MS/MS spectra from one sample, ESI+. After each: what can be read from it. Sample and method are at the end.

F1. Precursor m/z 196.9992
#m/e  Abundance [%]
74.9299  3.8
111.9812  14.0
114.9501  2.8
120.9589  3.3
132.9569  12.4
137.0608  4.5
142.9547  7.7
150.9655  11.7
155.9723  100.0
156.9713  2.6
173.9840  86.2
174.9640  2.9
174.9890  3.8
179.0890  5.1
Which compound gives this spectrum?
Reads as inorganic or metal-containing ion. tR 3.4 min.

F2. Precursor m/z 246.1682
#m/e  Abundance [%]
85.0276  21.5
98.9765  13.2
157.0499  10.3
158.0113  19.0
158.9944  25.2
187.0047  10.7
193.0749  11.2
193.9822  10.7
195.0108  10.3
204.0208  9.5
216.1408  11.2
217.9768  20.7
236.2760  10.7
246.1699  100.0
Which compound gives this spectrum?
The ion is C12H24NO4+. A better scan would help confirm this. Some main peaks are unassigned, so the spectrum may be mixed. tR 3.5 min.

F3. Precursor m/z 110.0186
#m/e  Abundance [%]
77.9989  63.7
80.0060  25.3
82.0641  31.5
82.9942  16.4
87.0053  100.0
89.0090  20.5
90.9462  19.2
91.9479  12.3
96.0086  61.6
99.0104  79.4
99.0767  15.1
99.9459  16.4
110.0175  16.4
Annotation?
Likely magnesium adduct ion: MgC2H7O2Na+. tR 3.5 min.

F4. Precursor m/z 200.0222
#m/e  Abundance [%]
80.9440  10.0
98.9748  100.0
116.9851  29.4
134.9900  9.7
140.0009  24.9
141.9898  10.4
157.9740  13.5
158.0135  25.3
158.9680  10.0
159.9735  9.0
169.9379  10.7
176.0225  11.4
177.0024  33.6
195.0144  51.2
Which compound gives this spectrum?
Likely calcium adduct ion: CaC6H10NO4+. tR 3.7 min.

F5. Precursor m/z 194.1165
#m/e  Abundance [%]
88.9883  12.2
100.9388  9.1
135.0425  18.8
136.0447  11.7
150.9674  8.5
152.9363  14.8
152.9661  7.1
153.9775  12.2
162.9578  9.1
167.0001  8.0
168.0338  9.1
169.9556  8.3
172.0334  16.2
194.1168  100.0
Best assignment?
Best ion formula, uncertain: C11H16NO2+. A better scan would help confirm this. tR 3.6 min.

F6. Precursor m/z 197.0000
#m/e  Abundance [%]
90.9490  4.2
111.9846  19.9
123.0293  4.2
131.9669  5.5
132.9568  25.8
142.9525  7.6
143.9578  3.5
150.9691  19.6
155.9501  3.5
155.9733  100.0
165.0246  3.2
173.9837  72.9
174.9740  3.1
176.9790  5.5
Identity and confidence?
Reads as inorganic or metal-containing ion. tR 3.5 min.

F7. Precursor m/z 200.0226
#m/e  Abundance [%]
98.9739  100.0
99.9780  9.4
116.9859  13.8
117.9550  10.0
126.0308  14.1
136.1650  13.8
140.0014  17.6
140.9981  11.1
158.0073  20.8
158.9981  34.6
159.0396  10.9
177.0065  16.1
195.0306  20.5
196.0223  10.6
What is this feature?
Likely calcium adduct ion: CaC6H10NO4+. A better scan would help confirm this. tR 3.7 min.

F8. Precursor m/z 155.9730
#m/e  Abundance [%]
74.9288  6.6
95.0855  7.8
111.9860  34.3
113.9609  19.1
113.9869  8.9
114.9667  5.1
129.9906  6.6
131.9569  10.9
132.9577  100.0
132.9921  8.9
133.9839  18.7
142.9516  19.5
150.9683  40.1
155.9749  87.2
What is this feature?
Reads as inorganic or metal-containing ion. tR 3.5 min.

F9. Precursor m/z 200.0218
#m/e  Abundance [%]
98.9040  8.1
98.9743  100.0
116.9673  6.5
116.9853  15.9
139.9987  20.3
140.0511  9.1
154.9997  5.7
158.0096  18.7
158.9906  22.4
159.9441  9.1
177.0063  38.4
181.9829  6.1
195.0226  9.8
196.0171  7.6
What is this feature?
Reads as inorganic or metal-containing ion. tR 3.7 min.

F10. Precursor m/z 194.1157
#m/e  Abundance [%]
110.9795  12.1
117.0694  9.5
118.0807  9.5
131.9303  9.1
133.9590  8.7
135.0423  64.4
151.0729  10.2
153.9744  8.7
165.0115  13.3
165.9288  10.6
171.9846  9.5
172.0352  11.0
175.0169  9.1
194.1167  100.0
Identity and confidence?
Neutral losses: C3H9N to 135.0423. Formula: undetermined. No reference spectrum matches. tR 3.5 min.

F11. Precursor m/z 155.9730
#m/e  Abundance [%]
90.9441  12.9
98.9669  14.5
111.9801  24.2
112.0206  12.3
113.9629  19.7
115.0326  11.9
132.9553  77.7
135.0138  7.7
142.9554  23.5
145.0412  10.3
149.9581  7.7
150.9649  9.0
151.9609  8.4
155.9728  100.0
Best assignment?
Reads as inorganic or metal-containing ion. A better scan would help confirm this. tR 3.4 min.

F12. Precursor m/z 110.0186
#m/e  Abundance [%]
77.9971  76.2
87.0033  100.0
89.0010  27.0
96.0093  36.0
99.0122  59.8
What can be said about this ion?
Likely magnesium adduct ion: MgC2H7O2Na+. A better scan would help confirm this. tR 3.5 min.

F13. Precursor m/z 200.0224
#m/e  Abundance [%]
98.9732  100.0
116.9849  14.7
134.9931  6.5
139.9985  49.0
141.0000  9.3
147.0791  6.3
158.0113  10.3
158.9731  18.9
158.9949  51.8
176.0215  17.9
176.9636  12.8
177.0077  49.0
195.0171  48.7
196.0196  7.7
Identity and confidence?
Likely calcium adduct ion: CaC6H10NO4+. tR 3.7 min.

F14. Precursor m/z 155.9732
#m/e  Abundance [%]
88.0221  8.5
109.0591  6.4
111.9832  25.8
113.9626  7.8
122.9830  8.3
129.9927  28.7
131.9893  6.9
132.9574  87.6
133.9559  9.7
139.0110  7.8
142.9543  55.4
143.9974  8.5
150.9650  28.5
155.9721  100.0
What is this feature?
Reads as inorganic or metal-containing ion. tR 3.5 min.

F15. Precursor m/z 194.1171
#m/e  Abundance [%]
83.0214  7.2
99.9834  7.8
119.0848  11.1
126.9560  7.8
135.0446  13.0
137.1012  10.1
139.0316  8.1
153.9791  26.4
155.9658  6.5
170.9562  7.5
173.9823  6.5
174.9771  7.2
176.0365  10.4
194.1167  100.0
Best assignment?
Best ion formula, uncertain: C11H16NO2+. tR 3.5 min.

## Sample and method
Organism or sample type: Mus musculus
Acquired on: Bruker impact HD (Q-TOF)
Study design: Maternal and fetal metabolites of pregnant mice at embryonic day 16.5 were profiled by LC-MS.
Run details: time: embryonic day 16.5
Study: Maternal and fetal metabolites GF/SPF E16.5 (mouse)
